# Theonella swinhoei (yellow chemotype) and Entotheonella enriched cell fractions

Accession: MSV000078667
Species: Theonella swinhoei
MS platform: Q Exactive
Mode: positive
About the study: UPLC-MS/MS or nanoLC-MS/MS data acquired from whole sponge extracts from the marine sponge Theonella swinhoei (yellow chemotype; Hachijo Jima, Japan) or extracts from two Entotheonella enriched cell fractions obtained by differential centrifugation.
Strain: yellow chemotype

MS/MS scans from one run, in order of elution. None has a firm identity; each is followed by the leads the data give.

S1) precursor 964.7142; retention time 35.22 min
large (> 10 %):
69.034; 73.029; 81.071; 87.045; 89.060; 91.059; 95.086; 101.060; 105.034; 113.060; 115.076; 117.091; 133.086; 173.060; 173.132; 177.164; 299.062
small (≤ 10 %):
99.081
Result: Ion formula probably C48H102NO17+. This spectrum alone may not be enough to confirm it.
Annotated peaks: 69.034 = C4H5O+; 73.029 = C3H5O2+; 81.071 = C6H9+; 87.045 = C4H7O2+; 89.060 = C4H9O2+; 95.086 = C7H11+; 99.081 = C6H11O+; 101.060 = C5H9O2+; 105.034 = C7H5O+; 113.060 = C6H9O2+; 115.076 = C6H11O2+; 117.091 = C6H13O2+; 173.132 = C13H17+; 177.164 = C13H21+
Possible structures for C48H98O17 [M+NH4]+ (probability): CCCCCCCCCCOCC(C)OCC(C)OCC(C)OCC(C)OCC(C)OCC(C)OCCOCCOCCOCCOCCOCCOCCOCCOCCOCCO (in silico), p=0.10; something else, p=0.90

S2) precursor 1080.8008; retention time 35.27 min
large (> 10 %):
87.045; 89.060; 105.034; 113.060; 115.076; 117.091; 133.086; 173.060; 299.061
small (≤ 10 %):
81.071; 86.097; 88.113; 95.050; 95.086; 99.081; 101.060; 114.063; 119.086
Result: Small ions: 89.060 C4H9O2+, 88.113 C5H14N+, 87.045 C4H7O2+, 86.097 C5H12N+, 81.071 C6H9+. Commonly read as 89.060 (polyethylene glycol unit), though other structures fit. Formula: undetermined. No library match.

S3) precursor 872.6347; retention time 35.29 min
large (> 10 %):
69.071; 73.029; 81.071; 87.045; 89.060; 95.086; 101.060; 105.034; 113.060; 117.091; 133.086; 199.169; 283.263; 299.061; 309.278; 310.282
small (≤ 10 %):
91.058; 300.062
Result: Small ions: 89.060 C4H9O2+, 87.045 C4H7O2+, 81.071 C6H9+, 73.029 C3H5O2+, 69.071 C5H9+. Commonly read as 89.060 (polyethylene glycol unit), though other structures fit. Formula: undetermined. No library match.

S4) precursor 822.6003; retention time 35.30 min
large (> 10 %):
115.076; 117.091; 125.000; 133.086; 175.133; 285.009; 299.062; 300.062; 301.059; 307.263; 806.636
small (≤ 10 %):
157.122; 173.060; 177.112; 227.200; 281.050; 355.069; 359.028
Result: A weak lead: PA 44:6, C47H81O8P, [M+NH4]+.
Annotated peaks: 115.076 = C6H11O2+; 117.091 = C6H13O2+; 125.000 = C2H6O4P+; 157.122 = C9H17O2+; 175.133 = C9H19O3+; 227.200 = C14H27O2+; 307.263 = C20H35O2+

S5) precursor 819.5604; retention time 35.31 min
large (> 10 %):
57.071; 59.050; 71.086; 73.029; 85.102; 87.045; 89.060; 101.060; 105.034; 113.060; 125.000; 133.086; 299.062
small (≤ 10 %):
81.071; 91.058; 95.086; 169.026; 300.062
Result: Small ions: 89.060 C4H9O2+, 87.045 C4H7O2+, 85.102 C6H13+, 81.071 C6H9+, 73.029 C3H5O2+, 71.086 C5H11+, 59.050 C3H7O+, 57.071 C4H9+. Commonly read as 89.060 (polyethylene glycol unit), though other structures fit. Formula: undetermined. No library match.

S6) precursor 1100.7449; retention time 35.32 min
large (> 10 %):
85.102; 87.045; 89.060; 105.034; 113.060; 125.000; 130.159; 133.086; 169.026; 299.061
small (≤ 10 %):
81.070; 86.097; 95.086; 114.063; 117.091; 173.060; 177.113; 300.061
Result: Small ions: 130.159 C8H20N+, 89.060 C4H9O2+, 87.045 C4H7O2+, 86.097 C5H12N+, 85.102 C6H13+. Commonly read as 89.060 (polyethylene glycol unit), though other structures fit. Formula: undetermined. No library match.

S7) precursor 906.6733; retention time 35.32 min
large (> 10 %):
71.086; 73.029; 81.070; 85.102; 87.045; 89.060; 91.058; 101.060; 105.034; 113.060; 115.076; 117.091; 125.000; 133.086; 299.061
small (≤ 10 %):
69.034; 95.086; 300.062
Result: Small ions: 89.060 C4H9O2+, 87.045 C4H7O2+, 85.102 C6H13+, 81.070 C6H9+, 73.029 C3H5O2+, 71.086 C5H11+. Commonly read as 89.060 (polyethylene glycol unit), though other structures fit. Formula: undetermined. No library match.

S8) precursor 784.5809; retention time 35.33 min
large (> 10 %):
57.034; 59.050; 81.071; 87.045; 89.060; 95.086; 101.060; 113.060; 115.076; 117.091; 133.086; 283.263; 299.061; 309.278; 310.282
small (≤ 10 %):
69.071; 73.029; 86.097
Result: Small ions: 89.060 C4H9O2+, 87.045 C4H7O2+, 86.097 C5H12N+, 81.071 C6H9+, 73.029 C3H5O2+, 69.071 C5H9+, 59.050 C3H7O+, 57.034 C3H5O+. Commonly read as 89.060 (polyethylene glycol unit), though other structures fit. Formula: undetermined. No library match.

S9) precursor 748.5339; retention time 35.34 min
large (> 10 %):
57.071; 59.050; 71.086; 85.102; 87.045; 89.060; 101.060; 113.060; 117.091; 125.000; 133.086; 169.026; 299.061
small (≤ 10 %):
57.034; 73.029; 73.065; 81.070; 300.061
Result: Ion C36H79NO12P+, likely [M+NH4]+ of C36H75O12P; structure open.
Annotated peaks: 57.034 = C3H5O+; 57.071 = C4H9+; 59.050 = C3H7O+; 71.086 = C5H11+; 73.029 = C3H5O2+; 73.065 = C4H9O+; 81.070 = C6H9+; 85.102 = C6H13+; 87.045 = C4H7O2+; 89.060 = C4H9O2+; 101.060 = C5H9O2+; 113.060 = C6H9O2+; 117.091 = C6H13O2+; 125.000 = C2H6O4P+; 169.026 = C4H10O5P+
Possible structures for C36H75O12P [M+NH4]+ (probability): CCCCCCCCCCOCCOCCOCCOCCOP(=O)(O)OCCOCCOCCOCCOCCCCCCCCCC, p=0.21; CCCCCCCCCCCCCCCCCCCCOCCOCCOCCOCCOCCOCCOCCOCCOP(=O)(O)O (in silico), p=0.03; something else, p=0.76

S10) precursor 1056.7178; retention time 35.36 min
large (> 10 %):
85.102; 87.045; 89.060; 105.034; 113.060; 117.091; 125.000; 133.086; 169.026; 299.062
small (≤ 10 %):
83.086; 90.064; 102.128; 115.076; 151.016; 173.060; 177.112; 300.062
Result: Small ions: 102.128 C6H16N+, 89.060 C4H9O2+, 87.045 C4H7O2+, 85.102 C6H13+, 83.086 C6H11+. Commonly read as 89.060 (polyethylene glycol unit), though other structures fit. Formula: undetermined. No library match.

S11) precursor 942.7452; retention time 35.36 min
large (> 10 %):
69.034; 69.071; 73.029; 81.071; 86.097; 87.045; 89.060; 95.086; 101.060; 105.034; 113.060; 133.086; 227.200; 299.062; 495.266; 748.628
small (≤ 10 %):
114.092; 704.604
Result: Small ions: 89.060 C4H9O2+, 87.045 C4H7O2+, 86.097 C5H12N+, 81.071 C6H9+, 73.029 C3H5O2+, 69.071 C5H9+. Commonly read as 89.060 (polyethylene glycol unit), though other structures fit. Formula: undetermined. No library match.

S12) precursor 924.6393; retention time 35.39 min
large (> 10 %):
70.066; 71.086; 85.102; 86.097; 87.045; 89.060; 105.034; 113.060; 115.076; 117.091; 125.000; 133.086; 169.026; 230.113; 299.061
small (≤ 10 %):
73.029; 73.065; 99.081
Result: Tentatively CCCCCCCCCCOCCOCCOCCOCCOCCOCCOP(=O)(O)OCCOCCOCCOCCOCCOCCOCCCCCCCCCC or a related isomer (C44H91O16P, [M+NH4]+).
Annotated peaks: 71.086 = C5H11+; 73.029 = C3H5O2+; 73.065 = C4H9O+; 85.102 = C6H13+; 87.045 = C4H7O2+; 89.060 = C4H9O2+; 99.081 = C6H11O+; 105.034 = C7H5O+; 113.060 = C6H9O2+; 115.076 = C6H11O2+; 117.091 = C6H13O2+; 125.000 = C2H6O4P+; 169.026 = C4H10O5P+
Possible structures for C44H91O16P [M+NH4]+ (probability): CCCCCCCCCCOCCOCCOCCOCCOCCOCCOP(=O)(O)OCCOCCOCCOCCOCCOCCOCCCCCCCCCC, p=0.37; something else, p=0.63

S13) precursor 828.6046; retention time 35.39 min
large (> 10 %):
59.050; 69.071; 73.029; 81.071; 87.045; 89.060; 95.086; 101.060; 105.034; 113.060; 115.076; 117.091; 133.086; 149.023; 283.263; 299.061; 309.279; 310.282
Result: Ion C42H86NO14+, likely [M+NH4]+ of C42H82O14; structure open.
Annotated peaks: 59.050 = C3H7O+; 69.071 = C5H9+; 73.029 = C3H5O2+; 81.071 = C6H9+; 87.045 = C4H7O2+; 89.060 = C4H9O2+; 95.086 = C7H11+; 101.060 = C5H9O2+; 105.034 = C7H5O+; 113.060 = C6H9O2+; 115.076 = C6H11O2+; 117.091 = C6H13O2+; 283.263 = C18H35O2+; 309.279 = C20H37O2+
Possible structures for C42H82O14 [M+NH4]+ (probability): CCCCCCCCC=CCCCCCCCC(=O)OCCOCCOCCOCCOCCOCCOCCOCCOCCOCCOCCOCCO, p=0.30; CCCCCCCCC=CCCCCCCCC(=O)C(O)COCCOCCOCCOCCOCCOCCOCCOCCOCCOCCOCCO, p=0.10; something else, p=0.60

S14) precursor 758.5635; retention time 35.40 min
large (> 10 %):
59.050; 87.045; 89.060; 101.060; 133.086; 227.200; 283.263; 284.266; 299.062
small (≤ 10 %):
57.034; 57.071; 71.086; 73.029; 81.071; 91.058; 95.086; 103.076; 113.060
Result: Tentatively CCCCCCCCCCCCCCCC(=O)OCCOCCOCCOCCOCCOCCOCCOCCOCCOCCOCCO or a related isomer (C38H76O13, [M+NH4]+).
Annotated peaks: 57.071 = C4H9+; 59.050 = C3H7O+; 73.029 = C3H5O2+; 81.071 = C6H9+; 87.045 = C4H7O2+; 89.060 = C4H9O2+; 101.060 = C5H9O2+; 113.060 = C6H9O2+; 227.200 = C14H27O2+; 283.263 = C18H35O2+
Possible structures for C38H76O13 [M+NH4]+ (probability): CCCCCCCCCCCCCCCC(=O)OCCOCCOCCOCCOCCOCCOCCOCCOCCOCCOCCO, p=0.64; something else, p=0.36

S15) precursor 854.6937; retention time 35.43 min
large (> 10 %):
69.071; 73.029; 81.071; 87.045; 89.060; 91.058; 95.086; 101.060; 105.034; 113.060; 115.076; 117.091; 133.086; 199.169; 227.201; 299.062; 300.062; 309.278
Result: Small ions: 89.060 C4H9O2+, 87.045 C4H7O2+, 81.071 C6H9+, 73.029 C3H5O2+, 69.071 C5H9+. Commonly read as 89.060 (polyethylene glycol unit), though other structures fit. Formula: undetermined. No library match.
